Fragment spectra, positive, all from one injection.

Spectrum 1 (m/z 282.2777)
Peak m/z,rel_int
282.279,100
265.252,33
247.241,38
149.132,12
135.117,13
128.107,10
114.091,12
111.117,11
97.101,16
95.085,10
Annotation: A weak lead: FA 18:1 amide, C18H35NO, [M+H]+. (p = 0.50). tR 45.5 min.
Peak formulas, by exact mass: 95.085 C7H11+; 97.101 C7H13+; 111.117 C8H15+; 114.091 C6H12NO+; 128.107 C7H14NO+; 135.117 C10H15+; 149.132 C11H17+; 247.241 C18H31+; 265.252 C18H33O+; 282.279 C18H36NO+ (precursor)

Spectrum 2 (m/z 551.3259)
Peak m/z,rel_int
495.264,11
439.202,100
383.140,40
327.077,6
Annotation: Tentatively bis(2,4-ditert-butylphenyl) phenyl phosphate, CC(C)(C)c1ccc(OP(=O)(Oc2ccccc2)Oc2ccc(C(C)(C)C)cc2C(C)(C)C)c(C(C)(C)C)c1 (C34H47O4P, [M+H]+). Class: Organic phosphoric acids and derivatives. (p = 0.55). tR 45.6 min.
Candidates for C34H47O4P [M+H]+, with the chance of each: 55% bis(2,4-ditert-butylphenyl) phenyl phosphate, CC(C)(C)c1ccc(OP(=O)(Oc2ccccc2)Oc2ccc(C(C)(C)C)cc2C(C)(C)C)c(C(C)(C)C)c1; 45% not listed
Peak formulas, by exact mass: 327.077 C18H16O4P+; 383.140 C22H24O4P+; 439.202 C26H32O4P+; 495.264 C30H40O4P+

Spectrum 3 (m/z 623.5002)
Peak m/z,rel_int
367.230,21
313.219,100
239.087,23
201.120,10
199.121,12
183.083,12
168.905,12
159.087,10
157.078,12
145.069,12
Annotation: The ion is C41H67O4+. This scan alone may not settle the call. tR 45.8 min.

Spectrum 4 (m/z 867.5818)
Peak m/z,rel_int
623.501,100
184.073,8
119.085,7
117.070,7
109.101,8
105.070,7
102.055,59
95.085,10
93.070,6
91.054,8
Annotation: Probably PS 41:6, C47H80NO10P, as [M+NH4]+. (p = 0.75). tR 45.9 min.
Peak formulas, by exact mass: 91.054 C7H7+; 93.070 C7H9+; 95.085 C7H11+; 102.055 C4H8NO2+; 105.070 C8H9+; 109.101 C8H13+; 117.070 C9H9+; 119.085 C9H11+; 184.073 C5H15NO4P+

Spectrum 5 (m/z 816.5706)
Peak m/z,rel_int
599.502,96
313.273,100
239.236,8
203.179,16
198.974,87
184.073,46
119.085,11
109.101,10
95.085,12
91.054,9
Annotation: By mass alone: 119.085 C9H11+, 109.101 C8H13+, 95.085 C7H11+, 91.054 C7H7+. tR 46.0 min.

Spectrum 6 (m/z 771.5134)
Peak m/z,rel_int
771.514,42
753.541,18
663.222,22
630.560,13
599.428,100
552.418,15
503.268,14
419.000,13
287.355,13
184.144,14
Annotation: Tentative composition C42H76O10P+. This scan alone may not settle the call. tR 46.0 min.

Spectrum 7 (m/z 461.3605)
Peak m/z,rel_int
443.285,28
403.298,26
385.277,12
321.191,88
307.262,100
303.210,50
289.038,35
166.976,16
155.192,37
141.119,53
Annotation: Tentative composition C29H49O4+. tR 46.3 min.

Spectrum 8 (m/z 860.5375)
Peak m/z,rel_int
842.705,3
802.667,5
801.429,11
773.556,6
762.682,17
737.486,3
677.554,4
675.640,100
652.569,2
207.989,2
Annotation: The ion is C48H79NO10P+. This scan alone may not settle the call. Much of the strong signal is not assigned to this ion. tR 46.5 min.

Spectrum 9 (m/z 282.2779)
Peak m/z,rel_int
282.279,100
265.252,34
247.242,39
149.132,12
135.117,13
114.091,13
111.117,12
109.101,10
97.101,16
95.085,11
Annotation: A weak lead: FA 18:1 amide, C18H35NO, [M+H]+. (p = 0.50). tR 46.5 min.
Peak formulas, by exact mass: 95.085 C7H11+; 97.101 C7H13+; 109.101 C8H13+; 111.117 C8H15+; 114.091 C6H12NO+; 135.117 C10H15+; 149.132 C11H17+; 247.242 C18H31+; 265.252 C18H33O+; 282.279 C18H36NO+ (precursor)

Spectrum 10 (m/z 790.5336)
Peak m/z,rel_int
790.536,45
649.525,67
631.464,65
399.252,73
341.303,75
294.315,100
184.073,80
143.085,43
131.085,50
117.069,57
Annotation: Tentative composition C45H77NO8P+. (p = 0.82). tR 46.6 min.
Peak formulas, by exact mass: 117.069 C9H9+; 131.085 C10H11+; 143.085 C11H11+; 184.073 C5H15NO4P+; 294.315 C20H40N+; 341.303 C21H41O3+; 790.536 C45H77NO8P+ (precursor)

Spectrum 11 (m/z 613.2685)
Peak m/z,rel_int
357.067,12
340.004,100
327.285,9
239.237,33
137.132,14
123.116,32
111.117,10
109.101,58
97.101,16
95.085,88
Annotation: By mass alone: 137.132 C10H17+, 123.116 C9H15+, 111.117 C8H15+, 109.101 C8H13+, 97.101 C7H13+, 95.085 C7H11+. tR 46.7 min.

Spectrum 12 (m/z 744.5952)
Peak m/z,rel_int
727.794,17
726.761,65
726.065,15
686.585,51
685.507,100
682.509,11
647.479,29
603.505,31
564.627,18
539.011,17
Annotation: Tentative composition C42H82NO9+. This scan alone may not settle the call. tR 47.0 min.

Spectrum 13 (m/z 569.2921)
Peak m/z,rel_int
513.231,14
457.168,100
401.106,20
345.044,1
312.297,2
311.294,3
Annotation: Tentative formulas, best first: C29H45O11+, score 0.74. Under C29H45O11+: fragment formulas: 513.231 C25H37O11+, 457.168 C21H29O11+, 401.106 C17H21O11+. Precursor loses C4H8 to 513.231. tR 47.0 min.

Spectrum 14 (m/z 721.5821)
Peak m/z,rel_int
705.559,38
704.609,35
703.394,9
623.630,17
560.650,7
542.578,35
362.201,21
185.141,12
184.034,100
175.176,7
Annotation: Tentative composition C39H82N2O7P+. This scan alone may not settle the call. tR 47.1 min.

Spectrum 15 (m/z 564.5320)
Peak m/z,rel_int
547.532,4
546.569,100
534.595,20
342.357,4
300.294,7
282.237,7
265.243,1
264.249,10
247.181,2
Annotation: The ion is C36H70NO3+. This scan alone may not settle the call. Much of the strong signal is not assigned to this ion. tR 47.2 min.

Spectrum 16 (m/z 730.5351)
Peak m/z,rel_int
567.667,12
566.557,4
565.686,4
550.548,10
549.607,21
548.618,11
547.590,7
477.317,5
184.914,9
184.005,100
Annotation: Tentative composition C40H77NO8P+. This scan alone may not settle the call. Much of the strong signal is not assigned to this ion. tR 47.3 min.

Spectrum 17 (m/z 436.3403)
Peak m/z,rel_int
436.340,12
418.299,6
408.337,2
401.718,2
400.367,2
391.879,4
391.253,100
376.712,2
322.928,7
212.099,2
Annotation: Tentative composition C26H46NO4+. This scan alone may not settle the call. Much of the strong signal is not assigned to this ion. tR 47.3 min.

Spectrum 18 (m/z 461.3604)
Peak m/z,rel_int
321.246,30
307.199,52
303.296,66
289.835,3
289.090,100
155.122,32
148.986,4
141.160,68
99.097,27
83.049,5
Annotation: Tentative composition C29H49O4+. This ion alone may not settle the call. Much of the strong signal is not assigned to this ion. tR 47.3 min.

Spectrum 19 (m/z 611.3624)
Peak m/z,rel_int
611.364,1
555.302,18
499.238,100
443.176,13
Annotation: Tentative composition C40H52O3P+. Class: Benzene and substituted derivatives. (p = 0.66). tR 47.3 min.
Candidates for C40H51O3P [M+H]+, with the chance of each: 10% CC(C)(C)c1ccc(OP(Oc2ccc(-c3ccccc3)cc2)Oc2ccc(C(C)(C)C)cc2C(C)(C)C)c(C(C)(C)C)c1 (in silico); 90% not listed
Peak formulas, by exact mass: 443.176 C28H28O3P+; 499.238 C32H36O3P+; 555.302 C36H44O3P+; 611.364 C40H52O3P+ (precursor)

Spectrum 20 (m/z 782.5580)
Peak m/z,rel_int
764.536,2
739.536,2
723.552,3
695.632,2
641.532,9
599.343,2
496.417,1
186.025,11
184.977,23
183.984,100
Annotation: Tentative composition C44H79NO8P+. The selected precursor is its M+2 isotope peak. tR 47.4 min.

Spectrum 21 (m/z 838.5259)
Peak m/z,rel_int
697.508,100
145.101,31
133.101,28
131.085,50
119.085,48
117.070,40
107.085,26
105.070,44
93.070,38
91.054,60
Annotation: Tentative composition C49H75NO8P+. The selected precursor is its M+2 isotope peak. (p = 0.73). tR 47.4 min.

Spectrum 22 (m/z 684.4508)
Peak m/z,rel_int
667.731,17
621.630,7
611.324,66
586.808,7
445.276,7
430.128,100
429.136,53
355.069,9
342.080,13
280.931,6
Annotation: Likely siloxane background ion. This scan alone may not settle the call. (p = 0.93). tR 47.5 min.

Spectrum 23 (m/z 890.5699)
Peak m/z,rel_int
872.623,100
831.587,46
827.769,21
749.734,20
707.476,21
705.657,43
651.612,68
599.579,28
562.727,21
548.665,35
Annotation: Tentative composition C46H85NO13P+. This ion alone may not settle the call. Much of the strong signal is not assigned to this ion. tR 47.5 min.

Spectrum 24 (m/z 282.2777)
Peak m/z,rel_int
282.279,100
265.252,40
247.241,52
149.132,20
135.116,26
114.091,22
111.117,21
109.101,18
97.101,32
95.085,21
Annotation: A weak lead: FA 18:1 amide, C18H35NO, [M+H]+. (p = 0.53). tR 47.6 min.
Peak formulas, by exact mass: 95.085 C7H11+; 97.101 C7H13+; 109.101 C8H13+; 111.117 C8H15+; 114.091 C6H12NO+; 135.116 C10H15+; 149.132 C11H17+; 247.241 C18H31+; 265.252 C18H33O+; 282.279 C18H36NO+ (precursor)

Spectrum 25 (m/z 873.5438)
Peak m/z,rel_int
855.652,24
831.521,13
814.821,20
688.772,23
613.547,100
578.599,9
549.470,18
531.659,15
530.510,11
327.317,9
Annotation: A weak lead: PI 37:4, C46H81O13P, [M+H]+. This scan alone may not settle the call. (p = 0.69). tR 47.7 min.
Peak formulas, by exact mass: 549.470 C31H65O7+

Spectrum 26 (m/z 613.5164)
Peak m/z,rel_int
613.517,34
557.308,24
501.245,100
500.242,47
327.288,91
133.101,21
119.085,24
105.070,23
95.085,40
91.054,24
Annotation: Tentative composition C40H69O4+. (p = 0.80). tR 47.7 min.
Peak formulas, by exact mass: 91.054 C7H7+; 95.085 C7H11+; 105.070 C8H9+; 119.085 C9H11+; 133.101 C10H13+; 327.288 C20H39O3+; 613.517 C40H69O4+ (precursor)

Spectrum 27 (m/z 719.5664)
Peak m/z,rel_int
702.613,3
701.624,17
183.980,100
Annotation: Tentative composition C39H80N2O7P+. This scan alone may not settle the call. (p = 0.74). tR 47.7 min.

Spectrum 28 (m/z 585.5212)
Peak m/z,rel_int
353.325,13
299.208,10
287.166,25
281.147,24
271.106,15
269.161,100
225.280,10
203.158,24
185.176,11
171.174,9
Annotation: By mass alone: 171.174 C11H23O+. tR 47.9 min.

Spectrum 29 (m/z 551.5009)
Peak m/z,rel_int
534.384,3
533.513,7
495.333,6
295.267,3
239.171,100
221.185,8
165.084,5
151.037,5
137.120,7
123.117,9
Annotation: The ion is C35H67O4+. This scan alone may not settle the call. tR 47.9 min.

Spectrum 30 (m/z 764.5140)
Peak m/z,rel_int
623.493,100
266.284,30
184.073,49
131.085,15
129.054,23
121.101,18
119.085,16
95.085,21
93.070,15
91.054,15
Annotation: By mass alone: 131.085 C10H11+, 121.101 C9H13+, 119.085 C9H11+, 95.085 C7H11+, 93.070 C7H9+, 91.054 C7H7+. tR 47.9 min.

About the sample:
Source: Mus musculus
MS platform: LTQ Orbitrap Velos
Treatment: West Nile virus E218A mutant
Strain: C57BL/6J
Method: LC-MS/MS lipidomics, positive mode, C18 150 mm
Material: brain cortex
Extract: MPLEx chloroform/methanol, lipid phase
Time: 1 days
Title: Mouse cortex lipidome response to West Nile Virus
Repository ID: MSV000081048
